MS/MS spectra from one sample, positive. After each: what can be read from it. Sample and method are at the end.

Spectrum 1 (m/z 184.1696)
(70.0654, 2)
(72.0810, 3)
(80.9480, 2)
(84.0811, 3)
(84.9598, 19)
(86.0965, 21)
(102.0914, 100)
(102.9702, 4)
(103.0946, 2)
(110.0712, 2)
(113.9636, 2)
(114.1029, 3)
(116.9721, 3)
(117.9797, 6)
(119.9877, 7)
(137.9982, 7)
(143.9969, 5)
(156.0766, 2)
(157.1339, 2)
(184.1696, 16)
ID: Ion C11H22NO+, likely [M+H]+ of C11H21NO; structure open. (p = 0.78). tR 0.5 min.
Annotated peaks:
- 184.1696 = C11H22NO+ precursor
- 102.0914 = C5H12NO+ (loss of C6H10)
- 86.0965 = C5H12N+ (loss of C6H10O)

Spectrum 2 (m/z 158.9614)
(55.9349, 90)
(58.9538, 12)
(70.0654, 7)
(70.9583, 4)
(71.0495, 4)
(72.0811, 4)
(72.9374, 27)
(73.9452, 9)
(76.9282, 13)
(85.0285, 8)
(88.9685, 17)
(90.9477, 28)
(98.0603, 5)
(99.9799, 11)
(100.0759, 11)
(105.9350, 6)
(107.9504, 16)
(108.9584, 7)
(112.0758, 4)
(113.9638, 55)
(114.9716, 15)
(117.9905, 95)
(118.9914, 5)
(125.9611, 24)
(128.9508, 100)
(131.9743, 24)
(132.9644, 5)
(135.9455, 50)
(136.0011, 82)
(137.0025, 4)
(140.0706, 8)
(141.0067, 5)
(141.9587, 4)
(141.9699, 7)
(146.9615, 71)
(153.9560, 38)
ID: Likely inorganic or metal-containing ion. (p = 0.80). tR 0.5 min.

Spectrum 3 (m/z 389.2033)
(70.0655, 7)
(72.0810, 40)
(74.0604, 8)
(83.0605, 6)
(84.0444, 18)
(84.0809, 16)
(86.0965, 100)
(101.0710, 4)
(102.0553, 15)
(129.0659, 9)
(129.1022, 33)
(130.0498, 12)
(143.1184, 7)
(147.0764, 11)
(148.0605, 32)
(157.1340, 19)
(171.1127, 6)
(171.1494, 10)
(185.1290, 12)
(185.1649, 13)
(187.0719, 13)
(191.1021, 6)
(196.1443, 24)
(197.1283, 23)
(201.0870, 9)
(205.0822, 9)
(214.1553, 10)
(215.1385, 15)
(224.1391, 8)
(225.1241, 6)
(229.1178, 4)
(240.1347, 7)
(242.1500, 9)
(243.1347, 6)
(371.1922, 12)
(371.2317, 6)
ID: Neutral losses: H2O to 371.1922. Low-mass fragments fit 157.1340 C8H17N2O+, 147.0764 C5H11N2O3+, 143.1184 C7H15N2O+, 130.0498 C5H8NO3+, 129.0659 C5H9N2O2+, 102.0553 C4H8NO2+, 86.0965 C5H12N+, 84.0809 C5H10N+, 84.0444 C4H6NO+, 83.0605 C4H7N2+, 74.0604 C3H8NO+, 72.0810 C4H10N+, 70.0655 C4H8N+. Often a marker: 86.0965 (leucine or isoleucine immonium), 84.0809 (lysine or pipecolate immonium), 84.0444 (glutamate or glutamine fragment); isomers are possible. Ranked ion formulas (unconfirmed): C16H29N4O7+ (100% of fragment height). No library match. tR 0.5 min.

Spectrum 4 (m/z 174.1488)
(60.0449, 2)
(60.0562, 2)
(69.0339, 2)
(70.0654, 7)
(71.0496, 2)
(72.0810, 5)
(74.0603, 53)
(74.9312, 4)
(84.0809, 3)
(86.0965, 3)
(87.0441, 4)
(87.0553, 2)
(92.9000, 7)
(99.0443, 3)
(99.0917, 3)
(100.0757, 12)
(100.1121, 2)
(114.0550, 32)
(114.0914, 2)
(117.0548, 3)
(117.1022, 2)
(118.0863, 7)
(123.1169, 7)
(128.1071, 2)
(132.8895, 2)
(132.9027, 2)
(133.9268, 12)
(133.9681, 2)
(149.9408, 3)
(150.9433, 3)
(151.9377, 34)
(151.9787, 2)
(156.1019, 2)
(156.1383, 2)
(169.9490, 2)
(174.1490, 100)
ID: Tentatively CC1(C)CC(O)CC(C)(C)N1O (C9H19NO2, [M+H]+). tR 0.5 min.

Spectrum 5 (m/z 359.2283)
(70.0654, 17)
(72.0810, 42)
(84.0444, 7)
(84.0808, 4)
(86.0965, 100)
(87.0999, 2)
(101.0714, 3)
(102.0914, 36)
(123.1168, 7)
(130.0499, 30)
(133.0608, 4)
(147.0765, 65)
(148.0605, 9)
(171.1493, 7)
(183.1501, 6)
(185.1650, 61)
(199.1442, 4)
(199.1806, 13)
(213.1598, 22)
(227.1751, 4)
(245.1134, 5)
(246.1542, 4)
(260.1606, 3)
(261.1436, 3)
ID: Ion C16H31N4O5+, likely [M+H]+ of C16H30N4O5; structure open. Likely class: Polypeptides. (p = 0.96). tR 0.5 min.
Chance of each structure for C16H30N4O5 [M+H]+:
- Val-Leu-Gln, CC(C)CC(NC(=O)C(N)C(C)C)C(=O)NC(CCC(N)=O)C(=O)O 21%
- Val-Ile-Gln, CCC(C)C(NC(=O)C(N)C(C)C)C(=O)NC(CCC(N)=O)C(=O)O 12%
- other 67%
Annotated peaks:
- 245.1134 = C10H17N2O5+
- 213.1598 = C11H21N2O2+
- 199.1806 = C11H23N2O+
- 185.1650 = C10H21N2O+
- 183.1501 = C10H19N2O+
- 171.1493 = C9H19N2O+
- 148.0605 = C5H10NO4+
- 147.0765 = C5H11N2O3+
- 133.0608 = C4H9N2O3+
- 130.0499 = C5H8NO3+
- 123.1168 = C9H15+
- 102.0914 = C5H12NO+
- 86.0965 = C5H12N+
- 84.0808 = C5H10N+
- 84.0444 = C4H6NO+
- 72.0810 = C4H10N+
- 70.0654 = C4H8N+

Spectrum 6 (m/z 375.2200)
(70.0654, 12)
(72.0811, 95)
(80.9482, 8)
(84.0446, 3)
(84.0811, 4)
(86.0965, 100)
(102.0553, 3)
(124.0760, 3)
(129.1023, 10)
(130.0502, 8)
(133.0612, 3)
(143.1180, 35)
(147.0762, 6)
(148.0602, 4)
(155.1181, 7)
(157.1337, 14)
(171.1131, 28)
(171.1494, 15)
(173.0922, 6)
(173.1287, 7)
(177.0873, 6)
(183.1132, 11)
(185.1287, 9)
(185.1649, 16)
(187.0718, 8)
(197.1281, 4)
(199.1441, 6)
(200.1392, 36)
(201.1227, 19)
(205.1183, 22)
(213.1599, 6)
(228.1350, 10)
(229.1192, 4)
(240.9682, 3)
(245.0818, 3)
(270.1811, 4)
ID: Low-mass fragments fit 173.0922 C7H13N2O3+, 147.0762 C5H11N2O3+, 130.0502 C5H8NO3+, 86.0965 C5H12N+, 72.0811 C4H10N+, 70.0654 C4H8N+. Often a marker: 86.0965 (leucine or isoleucine immonium); isomers are possible. Formula: undetermined. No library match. tR 0.5 min.

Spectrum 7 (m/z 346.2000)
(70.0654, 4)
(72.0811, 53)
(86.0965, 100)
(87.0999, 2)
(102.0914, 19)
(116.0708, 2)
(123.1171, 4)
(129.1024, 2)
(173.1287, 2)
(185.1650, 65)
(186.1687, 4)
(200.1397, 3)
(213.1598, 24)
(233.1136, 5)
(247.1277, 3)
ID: Low-mass fragments fit 86.0965 C5H12N+, 72.0811 C4H10N+. Often a marker: 86.0965 (leucine or isoleucine immonium); isomers are possible. Formula: undetermined. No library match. tR 0.6 min.

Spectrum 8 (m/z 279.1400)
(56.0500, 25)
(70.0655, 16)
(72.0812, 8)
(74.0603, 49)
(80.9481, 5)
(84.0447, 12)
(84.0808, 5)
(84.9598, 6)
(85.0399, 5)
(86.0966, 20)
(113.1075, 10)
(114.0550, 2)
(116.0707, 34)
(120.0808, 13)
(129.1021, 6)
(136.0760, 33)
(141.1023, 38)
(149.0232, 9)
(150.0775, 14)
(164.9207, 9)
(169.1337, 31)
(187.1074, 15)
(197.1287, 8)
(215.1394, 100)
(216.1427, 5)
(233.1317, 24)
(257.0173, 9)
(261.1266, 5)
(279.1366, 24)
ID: Low-mass fragments fit 74.0603 C3H8NO+, 72.0812 C4H10N+, 70.0655 C4H8N+, 56.0500 C3H6N+. Often a marker: 70.0655 (proline immonium); isomers are possible. Formula: undetermined. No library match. tR 0.6 min.

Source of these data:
Source given for the study: environmental samples
Mass spectrometer: Q Exactive
Preparation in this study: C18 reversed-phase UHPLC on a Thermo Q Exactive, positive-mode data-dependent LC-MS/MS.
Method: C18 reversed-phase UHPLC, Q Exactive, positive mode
Study: EMP 500 Metabolomics
